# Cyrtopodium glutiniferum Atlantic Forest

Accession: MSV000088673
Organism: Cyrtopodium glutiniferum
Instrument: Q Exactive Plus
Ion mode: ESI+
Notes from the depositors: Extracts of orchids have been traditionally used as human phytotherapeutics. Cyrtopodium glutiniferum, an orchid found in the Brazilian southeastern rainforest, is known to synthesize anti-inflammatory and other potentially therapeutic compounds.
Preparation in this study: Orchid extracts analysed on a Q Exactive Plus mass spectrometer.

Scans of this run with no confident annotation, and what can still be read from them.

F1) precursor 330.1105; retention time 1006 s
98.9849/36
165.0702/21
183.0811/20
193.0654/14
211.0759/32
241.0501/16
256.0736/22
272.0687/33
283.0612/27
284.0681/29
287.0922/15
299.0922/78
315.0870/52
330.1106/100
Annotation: Unassigned.

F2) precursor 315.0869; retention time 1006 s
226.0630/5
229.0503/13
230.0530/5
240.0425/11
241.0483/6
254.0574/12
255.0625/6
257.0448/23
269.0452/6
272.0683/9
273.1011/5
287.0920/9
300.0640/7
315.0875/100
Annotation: Likely formula C17H14O6 ([M+H]+, ion C17H15O6+).

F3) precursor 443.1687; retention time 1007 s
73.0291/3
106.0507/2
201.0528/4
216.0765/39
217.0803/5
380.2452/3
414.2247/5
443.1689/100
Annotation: Tentatively C=CCc1cc(OC)c(OC(CO)C(O)c2cc(OC)c(O)c(OC)c2)c(OC)c1 or a related isomer (C22H28O8, [M+Na]+).
Ranked candidates for C22H28O8 [M+Na]+: C=CCc1cc(OC)c(OC(CO)C(O)c2cc(OC)c(O)c(OC)c2)c(OC)c1: 0.25 | other: 0.75
Peak formulas, by exact mass: 443.1689 = precursor | 216.0765 = C11H13NaO3+• | 201.0528 = C10H10NaO3+ | 73.0291 = C3H5O2+

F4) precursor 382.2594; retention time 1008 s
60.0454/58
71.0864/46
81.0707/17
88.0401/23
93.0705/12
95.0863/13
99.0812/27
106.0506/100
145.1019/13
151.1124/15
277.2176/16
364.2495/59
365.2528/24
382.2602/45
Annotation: Likely formula C21H35NO5 ([M+H]+, ion C21H36NO5+). Likely class: Carboxylic acids and derivatives.
Peak formulas, by exact mass: 382.2602 = precursor | 364.2495 = C21H34NO4+ (H2O lost) | 277.2176 = C18H29O2+ (C3H7NO3 lost) | 151.1124 = C10H15O+ | 145.1019 = C11H13+ | 106.0506 = C3H8NO3+ | 99.0812 = C6H11O+ | 95.0863 = C7H11+ | 93.0705 = C7H9+ | 88.0401 = C3H6NO2+ | 81.0707 = C6H9+ | 71.0864 = C5H11+ | 60.0454 = C2H6NO+

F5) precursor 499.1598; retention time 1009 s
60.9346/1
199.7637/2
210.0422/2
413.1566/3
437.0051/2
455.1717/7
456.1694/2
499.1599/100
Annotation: Best ion formula, uncertain: C24H28NaO10+. A better scan would help confirm this.

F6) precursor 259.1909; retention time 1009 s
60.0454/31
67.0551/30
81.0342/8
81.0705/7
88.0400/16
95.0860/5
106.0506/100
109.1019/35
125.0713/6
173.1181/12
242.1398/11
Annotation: Best ion formula, uncertain: C14H27O4+. This ion alone may not settle the call. Much of the strong signal is not assigned to this ion.

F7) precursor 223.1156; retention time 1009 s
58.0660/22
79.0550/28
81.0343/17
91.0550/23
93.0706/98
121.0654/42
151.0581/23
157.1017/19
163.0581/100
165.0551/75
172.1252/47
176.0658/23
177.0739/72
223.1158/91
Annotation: Likely formula C13H18OS ([M+H]+, ion C13H19OS+).
Peak formulas, by exact mass: 223.1158 = precursor | 177.0739 = C11H13S+ (C2H6O lost) | 176.0658 = C11H12S+• | 172.1252 = C13H16+• | 163.0581 = C10H11S+ (C3H8O lost) | 157.1017 = C12H13+ (CH6OS lost) | 151.0581 = C9H11S+ (C4H8O lost) | 121.0654 = C8H9O+ (C5H10S lost) | 93.0706 = C7H9+ (C6H10OS lost) | 91.0550 = C7H7+ (C6H12OS lost) | 81.0343 = C5H5O+ (C8H14S lost) | 79.0550 = C6H7+ (C7H12OS lost)

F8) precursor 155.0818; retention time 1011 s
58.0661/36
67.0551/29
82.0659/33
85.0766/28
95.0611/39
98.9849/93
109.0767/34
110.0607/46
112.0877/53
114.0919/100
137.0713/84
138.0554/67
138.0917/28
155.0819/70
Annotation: Composition C7H11N2O2+; not identified further.
Peak formulas, by exact mass: 155.0819 = precursor | 138.0554 = C7H8NO2+ (NH3 lost) | 137.0713 = C7H9N2O+ (H2O lost) | 110.0607 = C6H8NO+ (CH3NO lost) | 109.0767 = C6H9N2+ (CH2O2 lost) | 95.0611 = C5H7N2+ (C2H4O2 lost) | 85.0766 = C4H9N2+ (C3H2O2 lost) | 82.0659 = C5H8N+ (C2H3NO2 lost) | 67.0551 = C5H7+ (C2H4N2O2 lost) | 58.0661 = C3H8N+ (C4H3NO2 lost)

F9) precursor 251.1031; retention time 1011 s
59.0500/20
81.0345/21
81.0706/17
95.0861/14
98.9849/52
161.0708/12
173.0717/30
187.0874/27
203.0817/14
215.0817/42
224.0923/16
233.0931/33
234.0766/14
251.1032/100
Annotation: Best ion formula, uncertain: C12H15N2O4+.
Ranked candidates for C12H14N2O4 [M+H]+: 2-(furan-2-yl)-5-(2S,3S,4-trihydroxybutyl)pyrazine, OCC(O)C(O)Cc1cnc(-c2ccco2)cn1: 0.10 | 2-(furan-2-yl)-6-(2S,3S,4-trihydroxybutyl)pyrazine, OCC(O)C(O)Cc1cncc(-c2ccco2)n1: 0.10 | other: 0.80
Peak formulas, by exact mass: 251.1032 = precursor | 234.0766 = C12H12NO4+ (NH3 lost) | 233.0931 = C12H13N2O3+ (H2O lost) | 224.0923 = C11H14NO4+ (HCN lost) | 215.0817 = C12H11N2O2+ (2 H2O lost) | 203.0817 = C11H11N2O2+ (CH4O2 lost) | 187.0874 = C11H11N2O+ (CH2O2 + H2O lost) | 173.0717 = C10H9N2O+ (C2H6O3 lost) | 161.0708 = C9H9N2O+ (C3H6O3 lost) | 95.0861 = C7H11+ (C5H4N2O4 lost) | 81.0706 = C6H9+ (C6H6N2O4 lost) | 81.0345 = C5H5O+ (C7H10N2O3 lost) | 59.0500 = C3H7O+ (C9H8N2O3 lost)

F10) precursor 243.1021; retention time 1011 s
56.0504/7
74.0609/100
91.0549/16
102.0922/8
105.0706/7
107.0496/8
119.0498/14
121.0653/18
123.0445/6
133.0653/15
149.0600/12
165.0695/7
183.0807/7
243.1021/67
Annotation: Composition C15H15O3+; not identified further. A better scan would help confirm this.

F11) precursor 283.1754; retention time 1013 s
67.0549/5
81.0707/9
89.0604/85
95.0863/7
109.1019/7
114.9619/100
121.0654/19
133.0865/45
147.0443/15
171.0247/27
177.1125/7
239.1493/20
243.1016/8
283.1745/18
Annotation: Best ion formula, uncertain: C12H27O7+.
Peak formulas, by exact mass: 283.1745 = precursor | 239.1493 = C10H23O6+ (C2H4O lost) | 177.1125 = C8H17O4+ (C4H10O3 lost) | 133.0865 = C6H13O3+ (C6H14O4 lost) | 121.0654 = C8H9O+ (C4H18O6 lost) | 109.1019 = C8H13+ (C4H14O7 lost) | 95.0863 = C7H11+ (C5H16O7 lost) | 89.0604 = C4H9O2+ (C8H18O5 lost) | 81.0707 = C6H9+ | 67.0549 = C5H7+

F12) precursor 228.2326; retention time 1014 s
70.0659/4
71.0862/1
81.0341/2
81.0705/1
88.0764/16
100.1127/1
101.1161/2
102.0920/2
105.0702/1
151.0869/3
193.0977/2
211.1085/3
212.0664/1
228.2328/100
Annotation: Likely formula C14H29NO ([M+H]+, ion C14H30NO+).
Peak formulas, by exact mass: 228.2328 = precursor | 102.0920 = C5H12NO+ (C9H18 lost) | 100.1127 = C6H14N+ (C8H16O lost) | 88.0764 = C4H10NO+ (C10H20 lost) | 81.0705 = C6H9+ (C8H21NO lost) | 71.0862 = C5H11+ (C9H19NO lost) | 70.0659 = C4H8N+ (C10H22O lost)

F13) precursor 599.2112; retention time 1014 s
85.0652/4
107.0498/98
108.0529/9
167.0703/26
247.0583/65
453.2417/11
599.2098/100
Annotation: Best ion formula, uncertain: C29H36NaO12+.
Peak formulas, by exact mass: 599.2098 = precursor | 247.0583 = C11H12NaO5+ | 167.0703 = C9H11O3+ | 107.0498 = C7H7O+ | 85.0652 = C5H9O+

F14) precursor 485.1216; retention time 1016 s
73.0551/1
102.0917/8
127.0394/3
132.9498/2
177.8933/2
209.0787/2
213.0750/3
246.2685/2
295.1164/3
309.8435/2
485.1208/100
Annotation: Composition C23H26KO9+; not identified further. This ion alone may not settle the call.

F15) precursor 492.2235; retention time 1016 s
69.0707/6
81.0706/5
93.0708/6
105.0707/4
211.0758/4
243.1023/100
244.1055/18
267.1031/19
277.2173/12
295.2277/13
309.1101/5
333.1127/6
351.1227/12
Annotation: Low-mass fragments fit 93.0708 C7H9+, 81.0706 C6H9+, 69.0707 C5H9+.
